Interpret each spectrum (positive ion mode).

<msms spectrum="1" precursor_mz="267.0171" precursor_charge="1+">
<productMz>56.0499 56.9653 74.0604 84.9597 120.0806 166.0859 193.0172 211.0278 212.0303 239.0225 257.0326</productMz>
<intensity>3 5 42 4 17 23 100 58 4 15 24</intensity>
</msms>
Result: Likely metal adduct ion. A better scan would help confirm this. RT = 0.9 min

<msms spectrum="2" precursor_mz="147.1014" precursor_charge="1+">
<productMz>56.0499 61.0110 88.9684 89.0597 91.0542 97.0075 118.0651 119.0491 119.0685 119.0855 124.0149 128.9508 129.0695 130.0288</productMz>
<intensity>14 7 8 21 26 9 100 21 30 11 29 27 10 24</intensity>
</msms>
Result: Ion formula probably C7H15O3+. Much of the strong signal is not assigned to this ion. RT = 1.0 min

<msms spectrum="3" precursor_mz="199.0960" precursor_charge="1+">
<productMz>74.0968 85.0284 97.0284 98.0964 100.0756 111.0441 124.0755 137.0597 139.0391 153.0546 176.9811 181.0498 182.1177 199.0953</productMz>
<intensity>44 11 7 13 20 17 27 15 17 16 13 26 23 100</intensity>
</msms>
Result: Neutral losses: C2H6O to 153.0546. Small ions: 153.0546 C8H9O3+, 139.0391 C7H7O3+, 124.0755 C7H10NO+, 111.0441 C6H7O2+, 97.0284 C5H5O2+, 85.0284 C4H5O2+. RT = 0.8 min

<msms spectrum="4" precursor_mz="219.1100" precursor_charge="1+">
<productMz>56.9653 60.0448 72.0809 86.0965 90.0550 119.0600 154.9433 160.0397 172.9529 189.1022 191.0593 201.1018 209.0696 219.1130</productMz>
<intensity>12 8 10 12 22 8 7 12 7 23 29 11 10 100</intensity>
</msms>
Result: Small ions: 90.0550 C3H8NO2+, 86.0965 C5H12N+, 72.0809 C4H10N+, 60.0448 C2H6NO+. Often a marker: 86.0965 (leucine or isoleucine immonium); isomers are possible. RT = 0.7 min

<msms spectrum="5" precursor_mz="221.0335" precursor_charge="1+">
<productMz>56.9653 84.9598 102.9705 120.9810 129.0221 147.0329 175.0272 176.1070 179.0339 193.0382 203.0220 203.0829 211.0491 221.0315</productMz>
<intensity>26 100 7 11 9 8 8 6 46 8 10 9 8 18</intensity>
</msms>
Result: Reads as calcium adduct ion (CaC6H13O6+). RT = 0.7 min

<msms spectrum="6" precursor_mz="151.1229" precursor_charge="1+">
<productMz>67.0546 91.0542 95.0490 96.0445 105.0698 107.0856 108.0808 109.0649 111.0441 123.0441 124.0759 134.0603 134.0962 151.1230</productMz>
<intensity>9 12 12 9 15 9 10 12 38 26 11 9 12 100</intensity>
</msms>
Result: Ion formula probably C9H15N2+. RT = 0.6 min

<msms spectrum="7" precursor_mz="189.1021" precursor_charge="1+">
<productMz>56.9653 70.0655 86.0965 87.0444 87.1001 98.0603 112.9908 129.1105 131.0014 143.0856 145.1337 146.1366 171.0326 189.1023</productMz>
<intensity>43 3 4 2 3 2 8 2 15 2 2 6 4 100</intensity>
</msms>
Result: Composition C11H13N2O+; not identified further. A better scan would help confirm this. RT = 0.8 min

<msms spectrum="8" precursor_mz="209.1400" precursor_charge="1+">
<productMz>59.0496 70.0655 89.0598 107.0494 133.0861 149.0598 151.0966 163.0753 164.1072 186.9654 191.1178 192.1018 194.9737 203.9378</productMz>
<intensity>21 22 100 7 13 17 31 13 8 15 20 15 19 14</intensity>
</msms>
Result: Small ions: 164.1072 C10H14NO+, 151.0966 C6H15O4+, 133.0861 C6H13O3+, 89.0598 C4H9O2+, 70.0655 C4H8N+, 59.0496 C3H7O+. Often a marker: 89.0598 (polyethylene glycol unit), 70.0655 (proline immonium); isomers are possible. RT = 0.9 min

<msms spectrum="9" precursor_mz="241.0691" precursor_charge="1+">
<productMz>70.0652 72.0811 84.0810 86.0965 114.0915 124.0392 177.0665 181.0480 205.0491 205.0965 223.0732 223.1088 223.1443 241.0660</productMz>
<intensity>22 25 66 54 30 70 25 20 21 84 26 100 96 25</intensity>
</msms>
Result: Neutral losses: 2 H2O to 205.0491, C2H4O2 to 181.0480. Small ions: 124.0392 C6H6NO2+, 70.0652 C4H8N+. Often a marker: 70.0652 (proline immonium); isomers are possible. RT = 0.7 min

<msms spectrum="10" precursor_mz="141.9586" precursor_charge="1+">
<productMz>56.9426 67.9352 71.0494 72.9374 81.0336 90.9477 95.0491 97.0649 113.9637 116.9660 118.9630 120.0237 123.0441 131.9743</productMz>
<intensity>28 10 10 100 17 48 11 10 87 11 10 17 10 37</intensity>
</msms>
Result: Likely inorganic or metal-containing ion. RT = 0.7 min

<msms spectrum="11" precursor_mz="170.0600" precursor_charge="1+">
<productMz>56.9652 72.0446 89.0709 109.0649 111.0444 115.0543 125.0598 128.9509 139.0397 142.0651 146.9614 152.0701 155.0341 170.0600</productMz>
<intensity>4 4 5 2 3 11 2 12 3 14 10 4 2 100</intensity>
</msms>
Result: Ion formula probably C11H8NO+. RT = 0.9 min

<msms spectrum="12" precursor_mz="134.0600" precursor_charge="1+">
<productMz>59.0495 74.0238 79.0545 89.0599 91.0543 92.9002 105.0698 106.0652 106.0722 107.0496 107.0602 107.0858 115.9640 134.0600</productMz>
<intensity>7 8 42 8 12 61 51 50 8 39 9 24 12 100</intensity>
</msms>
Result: Composition C8H8NO+; not identified further. RT = 0.7 min

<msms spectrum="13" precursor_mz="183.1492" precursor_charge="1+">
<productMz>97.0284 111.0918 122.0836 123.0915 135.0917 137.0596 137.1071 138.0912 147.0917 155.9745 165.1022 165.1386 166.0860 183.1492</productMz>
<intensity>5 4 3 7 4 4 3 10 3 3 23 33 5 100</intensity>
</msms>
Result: Ion C10H19N2O+, likely [M+H]+ of C10H18N2O; structure open. RT = 0.8 min.
Peak formulas, by exact mass: 111.0918 = C6H11N2+ loss of C4H8O | 123.0915 = C7H11N2+ loss of C3H8O | 135.0917 = C8H11N2+ loss of C2H8O | 137.1071 = C8H13N2+ loss of C2H6O | 138.0912 = C8H12NO+ loss of C2H7N | 165.1386 = C10H17N2+ loss of H2O | 183.1492 = C10H19N2O+ precursor

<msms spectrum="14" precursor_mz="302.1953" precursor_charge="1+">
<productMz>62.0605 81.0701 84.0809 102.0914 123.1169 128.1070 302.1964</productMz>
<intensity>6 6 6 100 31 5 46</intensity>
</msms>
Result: Tentatively CC1(C)CC(OC(=O)CCC(=O)O)CC(C)(C)N1CCO (C15H27NO5, [M+H]+). RT = 0.6 min.
Peak formulas, by exact mass: 62.0605 = C2H8NO+ | 81.0701 = C6H9+ | 84.0809 = C5H10N+ | 102.0914 = C5H12NO+ | 123.1169 = C9H15+ | 128.1070 = C7H14NO+ | 302.1964 = C15H28NO5+ precursor
Ranked candidates for C15H27NO5 [M+H]+: CC1(C)CC(OC(=O)CCC(=O)O)CC(C)(C)N1CCO: 65% | CC1(C)CC(O)CC(C)(C)N1CCOC(=O)CCC(=O)O: 5% | CCON1C(C)(C)CC(OC(=O)CCC(=O)O)CC1(C)C: 4% | CC(O)N1C(C)(C)CC(OC(=O)CCC(=O)O)CC1(C)C: 3% | something else: 23%

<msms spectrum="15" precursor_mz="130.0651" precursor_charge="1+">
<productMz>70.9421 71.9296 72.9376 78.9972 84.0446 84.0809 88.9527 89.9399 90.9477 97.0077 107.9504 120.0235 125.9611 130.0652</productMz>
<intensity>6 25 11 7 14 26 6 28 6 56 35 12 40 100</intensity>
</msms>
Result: Ion formula probably C9H8N+. Much of the strong signal is not assigned to this ion. RT = 0.9 min

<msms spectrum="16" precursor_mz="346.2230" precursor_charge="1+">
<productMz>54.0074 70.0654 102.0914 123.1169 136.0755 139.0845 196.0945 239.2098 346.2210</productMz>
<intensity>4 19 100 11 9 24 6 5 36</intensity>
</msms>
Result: Ion formula probably C17H32NO6+. A better scan would help confirm this. RT = 1.0 min.
Peak formulas, by exact mass: 70.0654 = C4H8N+ | 102.0914 = C5H12NO+ | 123.1169 = C9H15+ | 136.0755 = C8H10NO+ | 346.2210 = C17H32NO6+ precursor

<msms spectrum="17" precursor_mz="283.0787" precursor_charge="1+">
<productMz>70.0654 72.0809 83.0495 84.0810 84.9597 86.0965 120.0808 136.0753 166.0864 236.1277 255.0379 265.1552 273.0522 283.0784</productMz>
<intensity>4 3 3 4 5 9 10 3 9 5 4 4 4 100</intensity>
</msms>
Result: Small ions: 120.0808 C8H10N+, 83.0495 C5H7O+, 72.0809 C4H10N+, 70.0654 C4H8N+. Often a marker: 120.0808 (phenylalanine immonium), 70.0654 (proline immonium); isomers are possible. RT = 0.6 min

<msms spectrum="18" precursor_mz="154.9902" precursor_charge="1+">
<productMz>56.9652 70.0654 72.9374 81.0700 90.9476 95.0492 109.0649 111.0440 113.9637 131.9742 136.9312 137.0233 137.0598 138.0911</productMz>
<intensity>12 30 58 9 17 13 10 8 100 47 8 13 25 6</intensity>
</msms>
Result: Reads as iron adduct ion (FeC4H7N2O+). RT = 0.8 min

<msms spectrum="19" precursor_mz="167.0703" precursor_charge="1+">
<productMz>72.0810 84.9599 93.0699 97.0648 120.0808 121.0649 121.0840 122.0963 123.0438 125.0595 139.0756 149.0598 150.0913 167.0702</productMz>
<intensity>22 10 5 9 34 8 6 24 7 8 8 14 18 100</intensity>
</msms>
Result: Neutral losses: H2O to 149.0598, CO to 139.0756, C2H2O to 125.0595, CH2O2 to 121.0649. Small ions: 139.0756 C8H11O2+, 125.0595 C7H9O2+, 123.0438 C7H7O2+, 121.0649 C8H9O+, 97.0648 C6H9O+, 93.0699 C7H9+. RT = 0.9 min

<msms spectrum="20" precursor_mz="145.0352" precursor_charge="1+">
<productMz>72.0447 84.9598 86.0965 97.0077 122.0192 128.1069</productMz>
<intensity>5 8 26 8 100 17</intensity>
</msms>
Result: No annotation. RT = 0.8 min

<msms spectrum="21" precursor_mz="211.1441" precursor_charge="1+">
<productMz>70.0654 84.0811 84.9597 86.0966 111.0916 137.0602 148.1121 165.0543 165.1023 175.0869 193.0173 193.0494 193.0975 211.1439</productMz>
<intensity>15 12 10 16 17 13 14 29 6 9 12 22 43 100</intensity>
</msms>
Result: Ion formula probably C11H19N2O2+. RT = 0.9 min

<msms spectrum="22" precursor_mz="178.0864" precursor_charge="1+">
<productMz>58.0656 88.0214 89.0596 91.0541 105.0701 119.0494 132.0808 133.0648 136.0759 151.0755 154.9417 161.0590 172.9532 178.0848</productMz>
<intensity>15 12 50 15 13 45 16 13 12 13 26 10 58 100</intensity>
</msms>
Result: Neutral losses: HCN to 151.0755, C2H2O to 136.0759, CH3NO to 133.0648, CH2O2 to 132.0808. Small ions: 136.0759 C8H10NO+, 132.0808 C9H10N+, 105.0701 C8H9+, 91.0541 C7H7+, 58.0656 C3H8N+. Often a marker: 136.0759 (tyrosine immonium), 91.0541 (benzyl or tropylium); isomers are possible. RT = 1.0 min

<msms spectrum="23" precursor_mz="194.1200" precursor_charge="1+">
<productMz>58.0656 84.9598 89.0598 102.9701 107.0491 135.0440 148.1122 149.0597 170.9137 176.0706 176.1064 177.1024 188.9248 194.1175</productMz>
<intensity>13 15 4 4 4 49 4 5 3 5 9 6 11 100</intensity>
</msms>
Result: Small ions: 89.0598 C4H9O2+, 58.0656 C3H8N+. RT = 0.6 min

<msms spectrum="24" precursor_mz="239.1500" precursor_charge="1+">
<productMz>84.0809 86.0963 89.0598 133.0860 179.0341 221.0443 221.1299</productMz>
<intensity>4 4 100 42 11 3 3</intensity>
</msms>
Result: Small ions: 133.0860 C6H13O3+, 89.0598 C4H9O2+. Often a marker: 133.0860 (polyethylene glycol unit), 89.0598 (polyethylene glycol unit); isomers are possible. RT = 0.8 min

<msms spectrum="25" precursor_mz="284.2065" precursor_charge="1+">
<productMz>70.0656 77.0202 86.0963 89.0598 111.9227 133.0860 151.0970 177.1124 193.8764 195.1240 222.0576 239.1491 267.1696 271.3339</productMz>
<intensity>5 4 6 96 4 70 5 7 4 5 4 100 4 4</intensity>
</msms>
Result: Tentatively 3,6,9,12,15-Pentaoxaheptadecan-1-ol, CCOCCOCCOCCOCCOCCO (C12H26O6, [M+NH4]+). RT = 0.8 min.
Peak formulas, by exact mass: 89.0598 = C4H9O2+ | 133.0860 = C6H13O3+ | 151.0970 = C6H15O4+ | 239.1491 = C10H23O6+ loss of C2H7N
Ranked candidates for C12H26O6 [M+NH4]+: 3,6,9,12,15-Pentaoxaheptadecan-1-ol, CCOCCOCCOCCOCCOCCO: 54% | something else: 46%

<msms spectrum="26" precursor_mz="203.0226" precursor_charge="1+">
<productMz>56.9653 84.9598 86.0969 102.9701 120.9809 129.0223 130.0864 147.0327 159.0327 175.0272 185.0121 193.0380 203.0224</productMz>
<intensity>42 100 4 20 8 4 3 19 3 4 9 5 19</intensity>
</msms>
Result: Reads as calcium adduct ion (CaC6H11O5+). RT = 0.7 min

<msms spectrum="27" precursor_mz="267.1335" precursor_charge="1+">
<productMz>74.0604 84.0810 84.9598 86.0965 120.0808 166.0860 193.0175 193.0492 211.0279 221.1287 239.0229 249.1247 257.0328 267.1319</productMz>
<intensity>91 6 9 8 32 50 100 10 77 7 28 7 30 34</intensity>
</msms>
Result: Composition C13H19N2O4+; not identified further. A better scan would help confirm this. RT = 1.0 min

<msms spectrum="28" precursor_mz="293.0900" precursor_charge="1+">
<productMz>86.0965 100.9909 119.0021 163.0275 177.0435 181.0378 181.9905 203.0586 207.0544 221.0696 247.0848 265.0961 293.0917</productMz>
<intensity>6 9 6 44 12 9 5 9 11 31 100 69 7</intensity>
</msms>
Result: Formula candidates: C11H18ClN2O5+, score 0.12. Neutral losses: CO to 265.0961, CH2O2 to 247.0848. Small ions: 86.0965 C5H12N+. RT = 1.0 min

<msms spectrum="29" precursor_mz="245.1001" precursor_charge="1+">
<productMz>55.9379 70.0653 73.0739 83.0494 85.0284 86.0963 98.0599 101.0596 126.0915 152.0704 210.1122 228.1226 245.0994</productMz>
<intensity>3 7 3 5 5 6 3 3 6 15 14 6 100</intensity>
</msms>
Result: Small ions: 152.0704 C8H10NO2+, 126.0915 C7H12NO+, 101.0596 C5H9O2+, 98.0599 C5H8NO+, 86.0963 C5H12N+, 85.0284 C4H5O2+, 83.0494 C5H7O+, 70.0653 C4H8N+. Often a marker: 86.0963 (leucine or isoleucine immonium), 70.0653 (proline immonium); isomers are possible. RT = 1.0 min

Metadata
Source: Homo sapiens
Instrument: Q Exactive
Material: saliva
Extract: 80% methanol
Time: waking
Dataset: SEED - Saliva Dataset
